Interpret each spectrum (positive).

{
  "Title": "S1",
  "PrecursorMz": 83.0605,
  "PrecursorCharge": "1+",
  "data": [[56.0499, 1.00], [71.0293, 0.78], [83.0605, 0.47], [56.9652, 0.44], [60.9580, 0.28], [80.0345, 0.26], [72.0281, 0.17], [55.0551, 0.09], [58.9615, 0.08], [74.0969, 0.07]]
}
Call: Composition C4H7N2+; not identified further. A better scan would help confirm this. Some main peaks are unassigned, so the spectrum may be mixed. RT = 3.5 min

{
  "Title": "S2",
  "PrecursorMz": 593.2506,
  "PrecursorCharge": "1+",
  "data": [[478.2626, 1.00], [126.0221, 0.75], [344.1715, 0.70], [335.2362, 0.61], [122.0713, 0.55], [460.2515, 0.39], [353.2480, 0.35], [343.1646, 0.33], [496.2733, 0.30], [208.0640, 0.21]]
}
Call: No annotation. RT = 3.5 min

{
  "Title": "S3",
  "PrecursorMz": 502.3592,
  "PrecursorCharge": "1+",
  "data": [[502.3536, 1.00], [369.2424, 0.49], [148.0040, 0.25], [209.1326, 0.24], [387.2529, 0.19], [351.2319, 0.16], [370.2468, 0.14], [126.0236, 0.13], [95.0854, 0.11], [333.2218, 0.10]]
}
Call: Fragments with one fitting formula: 95.0854 C7H11+. RT = 3.5 min

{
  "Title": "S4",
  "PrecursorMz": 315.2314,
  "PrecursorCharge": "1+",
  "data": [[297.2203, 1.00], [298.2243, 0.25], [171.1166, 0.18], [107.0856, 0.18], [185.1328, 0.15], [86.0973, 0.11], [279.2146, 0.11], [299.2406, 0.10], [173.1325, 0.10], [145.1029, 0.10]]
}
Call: Neutral losses: H2O to 297.2203. Fragments with one fitting formula: 173.1325 C13H17+, 171.1166 C13H15+, 107.0856 C8H11+, 86.0973 C5H12N+. RT = 3.6 min

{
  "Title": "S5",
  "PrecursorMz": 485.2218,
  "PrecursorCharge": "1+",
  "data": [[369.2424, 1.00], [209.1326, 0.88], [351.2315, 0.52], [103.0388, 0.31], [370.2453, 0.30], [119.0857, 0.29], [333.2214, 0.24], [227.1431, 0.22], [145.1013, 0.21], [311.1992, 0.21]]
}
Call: Ion C24H37O8S+, likely [M+H]+ of C24H36O8S; structure open. Likely class: Steroids and steroid derivatives. Confidence 0.85. RT = 3.6 min.
Peak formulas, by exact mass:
103.0388 = C4H7O3+
119.0857 = C9H11+
145.1013 = C11H13+
209.1326 = C16H17+
227.1431 = C16H19O+
311.1992 = C21H27O2+

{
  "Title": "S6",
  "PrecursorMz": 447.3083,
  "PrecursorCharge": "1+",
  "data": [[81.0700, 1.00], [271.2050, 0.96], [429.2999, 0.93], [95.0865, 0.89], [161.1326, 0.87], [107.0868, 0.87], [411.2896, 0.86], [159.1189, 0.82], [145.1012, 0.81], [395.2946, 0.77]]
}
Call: Composition C27H43O5+; not identified further. A better scan would help confirm this. RT = 3.6 min

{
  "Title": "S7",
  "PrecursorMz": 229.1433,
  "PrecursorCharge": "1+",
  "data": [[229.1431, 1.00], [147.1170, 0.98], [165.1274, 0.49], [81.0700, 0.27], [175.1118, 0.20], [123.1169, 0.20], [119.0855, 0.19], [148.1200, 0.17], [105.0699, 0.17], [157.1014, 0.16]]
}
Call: Probably FA 12:2;O2, C12H20O4, as [M+H]+. Confidence 0.77. RT = 3.6 min.
Peak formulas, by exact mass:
81.0700 = C6H9+
105.0699 = C8H9+
119.0855 = C9H11+
123.1169 = C9H15+
147.1170 = C11H15+
157.1014 = C12H13+
165.1274 = C11H17O+
175.1118 = C12H15O+
229.1431 = C12H21O4+ (precursor)

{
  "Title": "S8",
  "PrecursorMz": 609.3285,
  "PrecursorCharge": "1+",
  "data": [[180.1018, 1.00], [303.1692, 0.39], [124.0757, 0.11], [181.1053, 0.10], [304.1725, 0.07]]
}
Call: Ion formula probably C33H45N4O7+. Likely class: Tetrapyrroles and derivatives. Confidence 0.87. RT = 3.6 min.
Peak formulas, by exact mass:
124.0757 = C7H10NO+
180.1018 = C10H14NO2+
303.1692 = C17H23N2O3+

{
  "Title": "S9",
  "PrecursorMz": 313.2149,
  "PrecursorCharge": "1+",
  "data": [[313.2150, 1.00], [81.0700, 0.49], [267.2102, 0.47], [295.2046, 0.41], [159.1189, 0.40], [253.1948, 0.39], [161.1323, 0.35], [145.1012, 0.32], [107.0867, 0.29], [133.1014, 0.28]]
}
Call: Neutral losses: H2O to 295.2046, CH2O2 to 267.2102, C2H4O2 to 253.1948. Fragments with one fitting formula: 161.1323 C12H17+, 145.1012 C11H13+, 133.1014 C10H13+, 81.0700 C6H9+. RT = 3.7 min

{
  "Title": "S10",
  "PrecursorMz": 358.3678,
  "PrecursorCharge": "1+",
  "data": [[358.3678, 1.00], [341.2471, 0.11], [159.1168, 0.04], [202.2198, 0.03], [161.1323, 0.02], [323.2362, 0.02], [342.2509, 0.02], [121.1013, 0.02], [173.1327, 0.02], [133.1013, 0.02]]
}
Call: Ion formula probably C22H48NO2+. A better scan would help confirm this. RT = 3.7 min

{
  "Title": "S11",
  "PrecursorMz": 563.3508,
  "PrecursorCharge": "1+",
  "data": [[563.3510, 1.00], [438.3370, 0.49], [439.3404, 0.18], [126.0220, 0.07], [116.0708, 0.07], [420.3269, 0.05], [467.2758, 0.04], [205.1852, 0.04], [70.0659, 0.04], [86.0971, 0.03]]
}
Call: Fragments with one fitting formula: 116.0708 C5H10NO2+, 86.0971 C5H12N+, 70.0659 C4H8N+. Ranked ion formulas (unconfirmed): C31H51N2O5S+, score 0.08. RT = 3.7 min

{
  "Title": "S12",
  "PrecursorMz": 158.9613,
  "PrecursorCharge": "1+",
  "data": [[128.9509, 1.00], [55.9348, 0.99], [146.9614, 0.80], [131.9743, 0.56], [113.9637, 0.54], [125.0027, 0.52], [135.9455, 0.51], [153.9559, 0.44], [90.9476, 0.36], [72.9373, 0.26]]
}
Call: Likely inorganic or metal-containing ion. Confidence 0.80. RT = 3.7 min

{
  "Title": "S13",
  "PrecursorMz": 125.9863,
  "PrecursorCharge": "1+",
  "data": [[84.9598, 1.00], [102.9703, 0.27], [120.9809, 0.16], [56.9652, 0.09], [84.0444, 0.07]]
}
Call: Reads as calcium adduct ion (CaC3H4NO2+). Confidence 0.65. RT = 3.7 min

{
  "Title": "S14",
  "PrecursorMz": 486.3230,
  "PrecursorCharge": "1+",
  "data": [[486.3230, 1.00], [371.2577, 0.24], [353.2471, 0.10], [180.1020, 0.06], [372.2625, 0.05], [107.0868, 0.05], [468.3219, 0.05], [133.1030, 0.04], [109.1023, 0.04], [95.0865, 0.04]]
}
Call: Ion formula probably C29H44NO5+. RT = 3.7 min

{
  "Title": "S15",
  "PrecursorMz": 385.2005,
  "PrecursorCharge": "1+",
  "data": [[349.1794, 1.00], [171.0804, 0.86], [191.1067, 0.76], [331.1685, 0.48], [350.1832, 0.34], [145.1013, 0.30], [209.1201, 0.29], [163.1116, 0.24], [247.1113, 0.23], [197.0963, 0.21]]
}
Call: Ion formula probably C23H29O5+. Confidence 0.90. RT = 3.7 min.
Peak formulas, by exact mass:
145.1013 = C11H13+
163.1116 = C11H15O+
171.0804 = C12H11O+
191.1067 = C12H15O2+
197.0963 = C14H13O+
331.1685 = C23H23O2+
349.1794 = C23H25O3+

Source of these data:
Sample origin: Mus musculus
MS platform: Q-Exactive
Preparation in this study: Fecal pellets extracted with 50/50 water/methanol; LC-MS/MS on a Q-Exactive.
Latitude and longitude as deposited: 32.84 N, 117.26 W
Genotype: LDLR knockout
Cage: 10
Setting: In chamber
Material: feces
Dose: 4 weeks
Extract: 50/50 water/methanol
Medium: high-fat diet
Time: collection 8
Treatment: intermittent hypoxia (IHH)
Dataset: Mouse Fecal Metabolites
